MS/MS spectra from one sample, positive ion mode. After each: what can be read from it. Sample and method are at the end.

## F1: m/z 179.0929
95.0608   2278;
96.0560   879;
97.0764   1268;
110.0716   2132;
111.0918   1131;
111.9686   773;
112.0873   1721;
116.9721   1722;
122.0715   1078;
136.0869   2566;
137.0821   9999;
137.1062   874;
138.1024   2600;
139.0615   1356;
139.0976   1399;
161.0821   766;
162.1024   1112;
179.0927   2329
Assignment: Likely formula C8H10N4O ([M+H]+, ion C8H11N4O+). RT = 7.7 min.
Annotated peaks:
- m/z 179.0927 C8H11N4O+ (precursor)
- m/z 161.0821 C8H9N4+ loss of H2O
- m/z 139.0615 C5H7N4O+ loss of C3H4
- m/z 137.0821 C6H9N4+ loss of C2H2O
- m/z 136.0869 C7H10N3+ loss of HNCO
- m/z 122.0715 C6H8N3+ loss of C2H3NO
- m/z 112.0873 C5H10N3+ loss of C3HNO
- m/z 111.0918 C6H11N2+ loss of C2N2O
- m/z 110.0716 C5H8N3+ loss of C3H3NO
- m/z 97.0764 C5H9N2+ loss of C3H2N2O
- m/z 96.0560 C4H6N3+ loss of C4H5NO
- m/z 95.0608 C5H7N2+ loss of C3H4N2O

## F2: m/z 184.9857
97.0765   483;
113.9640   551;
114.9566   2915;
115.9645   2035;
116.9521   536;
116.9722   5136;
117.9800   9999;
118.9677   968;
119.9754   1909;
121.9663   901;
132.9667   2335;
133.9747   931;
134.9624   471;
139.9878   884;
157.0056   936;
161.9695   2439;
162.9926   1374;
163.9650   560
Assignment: Reads as inorganic or metal-containing ion. RT = 7.4 min

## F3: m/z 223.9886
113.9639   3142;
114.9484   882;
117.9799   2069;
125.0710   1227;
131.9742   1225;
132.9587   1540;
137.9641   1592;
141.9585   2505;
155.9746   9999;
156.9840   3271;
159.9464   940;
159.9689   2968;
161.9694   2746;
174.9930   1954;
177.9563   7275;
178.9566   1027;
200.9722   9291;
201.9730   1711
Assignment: Reads as inorganic or metal-containing ion. RT = 7.8 min

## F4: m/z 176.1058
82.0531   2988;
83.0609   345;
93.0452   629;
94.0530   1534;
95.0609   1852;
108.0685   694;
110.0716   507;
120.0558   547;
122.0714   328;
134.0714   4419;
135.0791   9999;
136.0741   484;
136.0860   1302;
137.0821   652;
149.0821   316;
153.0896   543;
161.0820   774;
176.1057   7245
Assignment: Small ions: 134.0714 C7H8N3+, 120.0558 C6H6N3+. No formula scored well. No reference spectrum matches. RT = 7.6 min

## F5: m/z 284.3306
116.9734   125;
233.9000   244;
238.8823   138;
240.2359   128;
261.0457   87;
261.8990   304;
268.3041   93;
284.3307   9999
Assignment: Composition C19H42N+; not identified further. This scan alone may not settle the call. RT = 7.3 min

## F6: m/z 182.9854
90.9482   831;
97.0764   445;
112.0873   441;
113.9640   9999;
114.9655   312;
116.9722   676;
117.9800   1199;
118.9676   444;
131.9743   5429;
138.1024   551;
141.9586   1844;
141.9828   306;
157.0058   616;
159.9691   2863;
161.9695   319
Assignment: Reads as inorganic or metal-containing ion. RT = 7.7 min

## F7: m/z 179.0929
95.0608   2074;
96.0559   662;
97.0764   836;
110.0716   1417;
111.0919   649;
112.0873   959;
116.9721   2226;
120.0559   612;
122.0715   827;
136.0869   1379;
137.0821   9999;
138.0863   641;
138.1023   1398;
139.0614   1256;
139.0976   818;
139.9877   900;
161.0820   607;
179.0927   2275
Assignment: Likely formula C8H10N4O ([M+H]+, ion C8H11N4O+). RT = 7.2 min.
Annotated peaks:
- m/z 179.0927 C8H11N4O+ (precursor)
- m/z 161.0820 C8H9N4+ loss of H2O
- m/z 139.0614 C5H7N4O+ loss of C3H4
- m/z 137.0821 C6H9N4+ loss of C2H2O
- m/z 136.0869 C7H10N3+ loss of HNCO
- m/z 122.0715 C6H8N3+ loss of C2H3NO
- m/z 120.0559 C6H6N3+ loss of C2H5NO
- m/z 112.0873 C5H10N3+ loss of C3HNO
- m/z 111.0919 C6H11N2+ loss of C2N2O
- m/z 110.0716 C5H8N3+ loss of C3H3NO
- m/z 97.0764 C5H9N2+ loss of C3H2N2O
- m/z 96.0559 C4H6N3+ loss of C4H5NO
- m/z 95.0608 C5H7N2+ loss of C3H4N2O

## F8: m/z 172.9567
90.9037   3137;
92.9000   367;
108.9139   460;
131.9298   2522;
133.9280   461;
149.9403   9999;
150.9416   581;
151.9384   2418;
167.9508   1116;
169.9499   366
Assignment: Reads as inorganic or metal-containing ion. RT = 7.8 min

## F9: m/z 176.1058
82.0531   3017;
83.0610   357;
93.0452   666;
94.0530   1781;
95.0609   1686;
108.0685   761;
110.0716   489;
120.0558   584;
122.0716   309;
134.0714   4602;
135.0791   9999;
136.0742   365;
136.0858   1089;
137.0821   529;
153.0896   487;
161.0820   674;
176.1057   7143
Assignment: Small ions: 134.0714 C7H8N3+, 120.0558 C6H6N3+. No formula scored well. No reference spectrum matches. RT = 7.4 min

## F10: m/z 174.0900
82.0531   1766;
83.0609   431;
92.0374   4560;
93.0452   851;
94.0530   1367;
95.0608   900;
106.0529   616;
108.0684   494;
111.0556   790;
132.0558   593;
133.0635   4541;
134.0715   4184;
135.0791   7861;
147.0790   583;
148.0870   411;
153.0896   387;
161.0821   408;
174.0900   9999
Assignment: Small ions: 134.0715 C7H8N3+, 132.0558 C7H6N3+, 95.0608 C5H7N2+. No formula scored well. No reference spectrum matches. RT = 7.2 min

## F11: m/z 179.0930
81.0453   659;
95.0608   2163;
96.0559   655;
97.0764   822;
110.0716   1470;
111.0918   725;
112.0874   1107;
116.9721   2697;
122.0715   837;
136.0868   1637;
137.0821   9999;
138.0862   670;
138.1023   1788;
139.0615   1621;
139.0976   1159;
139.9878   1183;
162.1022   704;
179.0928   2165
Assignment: Likely formula C8H10N4O ([M+H]+, ion C8H11N4O+). RT = 7.3 min.
Annotated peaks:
- m/z 179.0928 C8H11N4O+ (precursor)
- m/z 139.0615 C5H7N4O+ loss of C3H4
- m/z 137.0821 C6H9N4+ loss of C2H2O
- m/z 136.0868 C7H10N3+ loss of HNCO
- m/z 122.0715 C6H8N3+ loss of C2H3NO
- m/z 112.0874 C5H10N3+ loss of C3HNO
- m/z 111.0918 C6H11N2+ loss of C2N2O
- m/z 110.0716 C5H8N3+ loss of C3H3NO
- m/z 97.0764 C5H9N2+ loss of C3H2N2O
- m/z 96.0559 C4H6N3+ loss of C4H5NO
- m/z 95.0608 C5H7N2+ loss of C3H4N2O
- m/z 81.0453 C4H5N2+ loss of C4H6N2O

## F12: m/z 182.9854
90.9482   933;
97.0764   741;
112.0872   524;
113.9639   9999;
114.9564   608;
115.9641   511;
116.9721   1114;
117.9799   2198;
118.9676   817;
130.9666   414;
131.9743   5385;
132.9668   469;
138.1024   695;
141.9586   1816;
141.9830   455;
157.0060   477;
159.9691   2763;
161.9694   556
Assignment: Reads as inorganic or metal-containing ion. RT = 7.5 min

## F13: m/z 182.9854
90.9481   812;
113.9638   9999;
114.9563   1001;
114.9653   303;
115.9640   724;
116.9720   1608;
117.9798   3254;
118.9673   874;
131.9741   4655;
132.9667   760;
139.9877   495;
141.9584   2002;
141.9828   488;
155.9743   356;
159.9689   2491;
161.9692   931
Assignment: Reads as inorganic or metal-containing ion. RT = 7.8 min

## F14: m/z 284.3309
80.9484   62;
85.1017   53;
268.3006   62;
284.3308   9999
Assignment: Composition C19H42N+; not identified further. RT = 7.6 min.
Annotated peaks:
- m/z 284.3308 C19H42N+ (precursor)
- m/z 268.3006 C18H38N+ loss of CH4
- m/z 85.1017 C6H13+

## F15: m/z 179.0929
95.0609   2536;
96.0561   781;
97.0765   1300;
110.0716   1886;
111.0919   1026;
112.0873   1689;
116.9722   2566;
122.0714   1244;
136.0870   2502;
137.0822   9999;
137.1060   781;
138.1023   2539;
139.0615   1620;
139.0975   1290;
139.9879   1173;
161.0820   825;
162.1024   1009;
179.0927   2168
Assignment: Likely formula C8H10N4O ([M+H]+, ion C8H11N4O+). RT = 7.4 min.
Annotated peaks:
- m/z 179.0927 C8H11N4O+ (precursor)
- m/z 161.0820 C8H9N4+ loss of H2O
- m/z 139.0615 C5H7N4O+ loss of C3H4
- m/z 137.0822 C6H9N4+ loss of C2H2O
- m/z 136.0870 C7H10N3+ loss of HNCO
- m/z 122.0714 C6H8N3+ loss of C2H3NO
- m/z 112.0873 C5H10N3+ loss of C3HNO
- m/z 111.0919 C6H11N2+ loss of C2N2O
- m/z 110.0716 C5H8N3+ loss of C3H3NO
- m/z 97.0765 C5H9N2+ loss of C3H2N2O
- m/z 96.0561 C4H6N3+ loss of C4H5NO
- m/z 95.0609 C5H7N2+ loss of C3H4N2O

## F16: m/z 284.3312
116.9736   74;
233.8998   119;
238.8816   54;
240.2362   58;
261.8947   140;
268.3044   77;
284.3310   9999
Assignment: Composition C19H42N+; not identified further. This scan alone may not settle the call. RT = 7.4 min

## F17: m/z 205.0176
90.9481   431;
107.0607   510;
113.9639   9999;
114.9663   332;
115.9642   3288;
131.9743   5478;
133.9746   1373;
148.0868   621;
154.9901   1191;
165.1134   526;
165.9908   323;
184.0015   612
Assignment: Reads as inorganic or metal-containing ion. RT = 7.8 min

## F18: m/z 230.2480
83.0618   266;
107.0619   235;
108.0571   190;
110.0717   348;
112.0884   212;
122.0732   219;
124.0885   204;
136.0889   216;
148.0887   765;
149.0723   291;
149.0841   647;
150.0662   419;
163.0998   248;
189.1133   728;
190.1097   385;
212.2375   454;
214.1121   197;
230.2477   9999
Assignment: Ion formula probably C14H32NO+. RT = 7.7 min

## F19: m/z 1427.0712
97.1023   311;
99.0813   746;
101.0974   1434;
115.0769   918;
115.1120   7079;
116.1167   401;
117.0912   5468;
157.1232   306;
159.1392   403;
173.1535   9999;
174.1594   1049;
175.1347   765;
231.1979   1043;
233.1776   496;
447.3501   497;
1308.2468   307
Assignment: Small ions: 117.0912 C6H13O2+, 115.1120 C7H15O+, 99.0813 C6H11O+. No formula scored well. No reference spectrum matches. RT = 7.4 min

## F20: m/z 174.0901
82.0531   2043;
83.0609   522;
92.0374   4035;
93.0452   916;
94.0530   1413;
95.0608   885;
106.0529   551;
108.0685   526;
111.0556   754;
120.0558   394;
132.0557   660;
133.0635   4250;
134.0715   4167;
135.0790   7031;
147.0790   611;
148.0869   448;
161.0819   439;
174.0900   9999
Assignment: Small ions: 134.0715 C7H8N3+, 132.0557 C7H6N3+, 120.0558 C6H6N3+. No formula scored well. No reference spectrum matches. RT = 7.5 min

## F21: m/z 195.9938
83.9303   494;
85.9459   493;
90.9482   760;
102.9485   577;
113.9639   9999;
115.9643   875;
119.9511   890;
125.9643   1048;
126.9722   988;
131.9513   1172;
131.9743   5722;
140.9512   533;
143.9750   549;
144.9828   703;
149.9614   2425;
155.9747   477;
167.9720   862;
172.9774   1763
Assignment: Reads as inorganic or metal-containing ion. RT = 7.8 min

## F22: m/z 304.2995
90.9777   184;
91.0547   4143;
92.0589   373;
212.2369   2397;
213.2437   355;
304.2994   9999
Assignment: [M]+ of C21H38N: Benzododecinium, CCCCCCCCCCCC[N+](C)(C)Cc1ccccc1, or an isomer much like it. Likely class: Benzene and substituted derivatives. This scan alone may not settle the call. RT = 7.5 min.
Annotated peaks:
- m/z 304.2994 C21H38N+ (precursor)
- m/z 212.2369 C14H30N+ loss of C7H8
- m/z 91.0547 C7H7+
Chance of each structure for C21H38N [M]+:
- 90% Benzododecinium, CCCCCCCCCCCC[N+](C)(C)Cc1ccccc1
- 10% none of these

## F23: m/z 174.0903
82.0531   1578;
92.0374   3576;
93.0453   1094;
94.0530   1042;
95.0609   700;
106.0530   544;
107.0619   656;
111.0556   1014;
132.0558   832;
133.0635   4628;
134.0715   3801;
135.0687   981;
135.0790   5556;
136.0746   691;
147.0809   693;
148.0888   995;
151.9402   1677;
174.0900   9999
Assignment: Precursor loses HCN to 147.0809. Small ions: 134.0715 C7H8N3+, 132.0558 C7H6N3+. No formula scored well. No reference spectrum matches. RT = 7.7 min

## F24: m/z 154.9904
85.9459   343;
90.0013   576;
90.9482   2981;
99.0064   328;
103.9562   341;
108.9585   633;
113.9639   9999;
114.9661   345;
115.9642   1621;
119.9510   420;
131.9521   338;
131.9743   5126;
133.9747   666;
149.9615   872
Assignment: Reads as inorganic or metal-containing ion. RT = 7.8 min

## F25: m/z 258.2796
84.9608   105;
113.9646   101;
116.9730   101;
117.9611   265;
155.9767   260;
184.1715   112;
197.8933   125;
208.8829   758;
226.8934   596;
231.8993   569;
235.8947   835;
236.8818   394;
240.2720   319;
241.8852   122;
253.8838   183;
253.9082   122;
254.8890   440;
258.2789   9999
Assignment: Ion formula probably C16H36NO+. This scan alone may not settle the call. RT = 7.8 min

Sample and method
Source: Homo sapiens
Acquired on: Q Exactive
Preparation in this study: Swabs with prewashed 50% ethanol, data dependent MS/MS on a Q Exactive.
Extract: 50% ethanol swab
Material: skin or object surface swab
Project: MS Group 4 Person 4.1 through 4.4
